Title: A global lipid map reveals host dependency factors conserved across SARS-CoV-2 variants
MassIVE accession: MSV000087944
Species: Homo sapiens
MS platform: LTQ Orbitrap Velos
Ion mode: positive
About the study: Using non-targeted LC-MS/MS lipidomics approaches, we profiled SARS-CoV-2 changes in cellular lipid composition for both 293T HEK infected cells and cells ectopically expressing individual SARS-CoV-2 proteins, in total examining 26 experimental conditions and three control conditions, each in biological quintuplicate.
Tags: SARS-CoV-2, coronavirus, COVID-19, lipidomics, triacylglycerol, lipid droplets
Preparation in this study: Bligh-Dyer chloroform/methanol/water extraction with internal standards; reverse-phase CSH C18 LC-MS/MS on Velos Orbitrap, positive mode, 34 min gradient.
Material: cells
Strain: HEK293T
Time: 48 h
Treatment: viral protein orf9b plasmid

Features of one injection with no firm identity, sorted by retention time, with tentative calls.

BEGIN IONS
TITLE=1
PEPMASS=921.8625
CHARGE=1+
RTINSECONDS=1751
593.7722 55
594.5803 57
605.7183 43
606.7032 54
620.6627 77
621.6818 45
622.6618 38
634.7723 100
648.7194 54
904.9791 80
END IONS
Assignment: Best ion formula, uncertain: C57H113N2O6+. Another ion of the same compound would help confirm this.

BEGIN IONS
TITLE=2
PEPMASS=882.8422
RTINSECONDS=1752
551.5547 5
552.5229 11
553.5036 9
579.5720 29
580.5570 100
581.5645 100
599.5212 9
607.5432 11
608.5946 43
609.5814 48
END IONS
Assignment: Best ion formula, uncertain: C55H110NO6+. What was isolated is the M+2 isotope of that ion.

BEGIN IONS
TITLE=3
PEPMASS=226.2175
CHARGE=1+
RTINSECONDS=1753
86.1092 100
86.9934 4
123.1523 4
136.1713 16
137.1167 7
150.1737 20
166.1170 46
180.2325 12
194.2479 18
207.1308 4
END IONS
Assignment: Best ion formula, uncertain: C14H28NO+. Some main peaks are unassigned, so the spectrum may be mixed.

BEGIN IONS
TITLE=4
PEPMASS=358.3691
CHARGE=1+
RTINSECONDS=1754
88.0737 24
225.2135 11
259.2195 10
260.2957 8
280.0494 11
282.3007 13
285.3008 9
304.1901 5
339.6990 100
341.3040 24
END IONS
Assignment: Best ion formula, uncertain: C22H48NO2+. Some main peaks are unassigned, so the spectrum may be mixed.

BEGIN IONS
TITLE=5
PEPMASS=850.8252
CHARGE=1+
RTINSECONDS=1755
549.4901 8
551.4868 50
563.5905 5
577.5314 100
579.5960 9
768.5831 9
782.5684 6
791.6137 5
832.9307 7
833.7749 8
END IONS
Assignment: The ion is C54H108NO5+.

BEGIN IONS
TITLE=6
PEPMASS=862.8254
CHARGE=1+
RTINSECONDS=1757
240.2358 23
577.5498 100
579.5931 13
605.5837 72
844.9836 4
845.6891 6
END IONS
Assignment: Best ion formula, uncertain: C55H108NO5+. This scan alone may not settle the call.

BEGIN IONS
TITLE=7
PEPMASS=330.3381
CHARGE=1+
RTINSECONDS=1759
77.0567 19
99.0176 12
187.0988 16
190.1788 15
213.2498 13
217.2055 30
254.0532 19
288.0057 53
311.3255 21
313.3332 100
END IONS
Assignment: Best ion formula, uncertain: C20H44NO2+.

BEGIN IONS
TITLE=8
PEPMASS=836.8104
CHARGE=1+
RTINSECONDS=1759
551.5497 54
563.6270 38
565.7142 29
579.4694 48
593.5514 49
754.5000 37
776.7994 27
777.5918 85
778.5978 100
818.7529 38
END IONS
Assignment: Best ion formula, uncertain: C53H106NO5+.

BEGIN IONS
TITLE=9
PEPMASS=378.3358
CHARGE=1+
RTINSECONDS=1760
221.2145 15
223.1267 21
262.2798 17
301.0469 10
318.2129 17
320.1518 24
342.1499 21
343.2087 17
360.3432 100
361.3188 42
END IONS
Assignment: The ion is C22H45NNaO2+. Another ion of the same compound would help confirm this. Some main peaks are unassigned, so the spectrum may be mixed.

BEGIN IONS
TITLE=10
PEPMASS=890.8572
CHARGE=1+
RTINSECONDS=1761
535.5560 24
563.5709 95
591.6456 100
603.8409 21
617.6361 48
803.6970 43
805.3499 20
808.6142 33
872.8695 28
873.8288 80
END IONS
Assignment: The ion is C57H112NO5+.

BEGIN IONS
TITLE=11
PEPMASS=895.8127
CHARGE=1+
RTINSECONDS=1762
563.5887 35
585.6002 76 C41H77O+
591.6118 66 C40H79O2+
594.6536 6
611.6801 9
613.6329 100 C43H81O+
617.7266 13
619.6868 5
639.6516 28
641.7037 10
END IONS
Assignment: Best ion formula, uncertain: C57H108NaO5+.

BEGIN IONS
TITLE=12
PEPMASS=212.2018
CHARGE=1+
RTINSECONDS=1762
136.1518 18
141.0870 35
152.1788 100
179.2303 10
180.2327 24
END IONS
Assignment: Best ion formula, uncertain: C13H26NO+. Some main peaks are unassigned, so the spectrum may be mixed.

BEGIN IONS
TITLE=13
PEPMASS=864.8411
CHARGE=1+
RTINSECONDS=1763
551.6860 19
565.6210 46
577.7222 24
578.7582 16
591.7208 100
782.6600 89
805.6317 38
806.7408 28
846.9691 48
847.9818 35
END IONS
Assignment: Best ion formula, uncertain: C55H110NO5+. This scan alone may not settle the call.

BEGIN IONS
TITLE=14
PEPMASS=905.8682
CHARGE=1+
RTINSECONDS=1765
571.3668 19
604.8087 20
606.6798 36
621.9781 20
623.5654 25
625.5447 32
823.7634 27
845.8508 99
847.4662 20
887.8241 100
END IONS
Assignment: Best ion formula, uncertain: C57H113N2O5+. Another ion of the same compound would help confirm this.

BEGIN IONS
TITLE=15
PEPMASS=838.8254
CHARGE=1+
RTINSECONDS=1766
537.5670 22
551.4926 12
565.5561 100 C37H73O3+
579.5974 9
761.7728 9
778.7687 15 C50H100NO4+ (C3H8O lost)
779.8114 23
780.6819 11
791.6293 28
820.0751 14
END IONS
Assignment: Best ion formula, uncertain: C53H108NO5+. Confidence 0.83.

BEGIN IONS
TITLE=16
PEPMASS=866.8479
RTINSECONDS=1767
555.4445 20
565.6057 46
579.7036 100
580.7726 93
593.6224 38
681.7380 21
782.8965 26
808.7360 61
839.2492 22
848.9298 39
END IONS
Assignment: Best ion formula, uncertain: C55H110NO5+. What was isolated is the M+2 isotope of that ion.

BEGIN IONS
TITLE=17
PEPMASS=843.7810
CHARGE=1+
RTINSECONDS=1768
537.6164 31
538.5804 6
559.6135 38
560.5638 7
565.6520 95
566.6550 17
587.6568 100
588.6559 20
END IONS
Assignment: Best ion formula, uncertain: C53H104NaO5+. Another ion of the same compound would help confirm this.

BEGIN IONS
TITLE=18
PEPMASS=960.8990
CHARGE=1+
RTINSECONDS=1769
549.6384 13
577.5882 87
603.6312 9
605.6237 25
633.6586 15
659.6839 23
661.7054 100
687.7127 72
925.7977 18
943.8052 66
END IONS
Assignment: The ion is C61H118NO6+. This scan alone may not settle the call.

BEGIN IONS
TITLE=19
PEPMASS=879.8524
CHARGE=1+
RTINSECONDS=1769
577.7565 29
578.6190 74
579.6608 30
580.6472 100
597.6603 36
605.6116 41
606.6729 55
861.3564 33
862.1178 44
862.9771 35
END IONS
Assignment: Best ion formula, uncertain: C55H111N2O5+. Another ion of the same compound would help confirm this.

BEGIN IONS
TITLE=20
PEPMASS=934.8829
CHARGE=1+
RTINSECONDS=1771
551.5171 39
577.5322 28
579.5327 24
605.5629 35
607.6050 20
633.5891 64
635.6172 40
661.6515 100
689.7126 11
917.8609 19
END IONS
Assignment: The ion is C59H116NO6+. This scan alone may not settle the call.

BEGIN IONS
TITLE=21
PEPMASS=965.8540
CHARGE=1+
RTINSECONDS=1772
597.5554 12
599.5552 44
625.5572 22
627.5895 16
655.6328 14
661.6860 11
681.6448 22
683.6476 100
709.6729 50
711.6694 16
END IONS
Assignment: Best ion formula, uncertain: C61H114NaO6+. This scan alone may not settle the call.

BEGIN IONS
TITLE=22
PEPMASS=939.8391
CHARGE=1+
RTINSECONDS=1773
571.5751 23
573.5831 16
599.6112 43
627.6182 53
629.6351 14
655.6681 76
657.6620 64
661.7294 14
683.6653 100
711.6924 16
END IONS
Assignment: Best ion formula, uncertain: C59H112NaO6+. This scan alone may not settle the call.

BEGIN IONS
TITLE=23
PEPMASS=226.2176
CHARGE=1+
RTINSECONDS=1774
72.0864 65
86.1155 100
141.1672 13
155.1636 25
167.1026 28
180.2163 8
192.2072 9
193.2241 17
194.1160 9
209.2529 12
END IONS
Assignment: Best ion formula, uncertain: C14H28NO+. This scan alone may not settle the call. Some main peaks are unassigned, so the spectrum may be mixed.

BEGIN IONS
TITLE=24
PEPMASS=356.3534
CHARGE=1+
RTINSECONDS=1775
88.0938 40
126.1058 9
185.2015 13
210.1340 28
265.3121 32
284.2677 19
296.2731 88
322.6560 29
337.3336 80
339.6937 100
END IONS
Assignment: The ion is C22H46NO2+.

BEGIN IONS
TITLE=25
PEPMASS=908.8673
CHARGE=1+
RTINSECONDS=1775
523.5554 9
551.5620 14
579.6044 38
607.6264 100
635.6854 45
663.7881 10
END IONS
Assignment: The ion is C57H114NO6+. This scan alone may not settle the call.

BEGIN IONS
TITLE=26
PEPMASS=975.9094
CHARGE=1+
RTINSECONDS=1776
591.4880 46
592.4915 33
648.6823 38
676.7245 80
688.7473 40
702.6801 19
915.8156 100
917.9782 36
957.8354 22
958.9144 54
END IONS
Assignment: Best ion formula, uncertain: C61H119N2O6+. Another ion of the same compound would help confirm this.

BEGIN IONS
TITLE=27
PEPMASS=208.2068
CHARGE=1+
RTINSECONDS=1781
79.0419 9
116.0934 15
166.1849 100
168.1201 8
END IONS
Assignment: Best ion formula, uncertain: C14H26N+. Some main peaks are unassigned, so the spectrum may be mixed.

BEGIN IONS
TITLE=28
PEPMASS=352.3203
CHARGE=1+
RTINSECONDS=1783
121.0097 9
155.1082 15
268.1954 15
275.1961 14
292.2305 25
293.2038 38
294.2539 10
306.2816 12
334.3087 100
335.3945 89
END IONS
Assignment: Best ion formula, uncertain: C20H43NNaO2+. Another ion of the same compound would help confirm this. Some main peaks are unassigned, so the spectrum may be mixed.

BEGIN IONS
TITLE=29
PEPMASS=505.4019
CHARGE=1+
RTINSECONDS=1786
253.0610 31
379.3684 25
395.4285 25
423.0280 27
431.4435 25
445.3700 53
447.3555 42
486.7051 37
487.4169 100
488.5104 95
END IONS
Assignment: Best ion formula, uncertain: C30H53N2O4+. This scan alone may not settle the call.

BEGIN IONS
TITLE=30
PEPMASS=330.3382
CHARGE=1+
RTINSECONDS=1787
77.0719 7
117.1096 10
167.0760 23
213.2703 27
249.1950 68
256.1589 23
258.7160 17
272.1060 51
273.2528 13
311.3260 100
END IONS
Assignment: Best ion formula, uncertain: C20H44NO2+. Some main peaks are unassigned, so the spectrum may be mixed.

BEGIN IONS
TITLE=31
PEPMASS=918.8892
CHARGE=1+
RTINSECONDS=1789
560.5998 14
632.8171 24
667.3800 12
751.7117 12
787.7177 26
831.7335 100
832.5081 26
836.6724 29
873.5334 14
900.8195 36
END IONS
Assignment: Best ion formula, uncertain: C59H116NO5+.

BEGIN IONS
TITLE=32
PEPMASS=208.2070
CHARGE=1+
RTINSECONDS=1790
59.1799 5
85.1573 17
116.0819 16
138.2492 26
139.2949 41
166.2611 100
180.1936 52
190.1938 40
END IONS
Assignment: Best ion formula, uncertain: C14H26N+. Some main peaks are unassigned, so the spectrum may be mixed.

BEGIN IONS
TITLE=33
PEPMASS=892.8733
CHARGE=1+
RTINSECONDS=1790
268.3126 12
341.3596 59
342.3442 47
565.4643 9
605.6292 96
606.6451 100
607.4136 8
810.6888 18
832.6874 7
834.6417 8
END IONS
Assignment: Best ion formula, uncertain: C57H114NO5+.

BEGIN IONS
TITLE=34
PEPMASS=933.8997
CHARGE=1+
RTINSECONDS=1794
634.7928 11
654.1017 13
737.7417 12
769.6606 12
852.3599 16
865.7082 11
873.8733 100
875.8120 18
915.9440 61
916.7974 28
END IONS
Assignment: Best ion formula, uncertain: C59H117N2O5+. Another ion of the same compound would help confirm this.
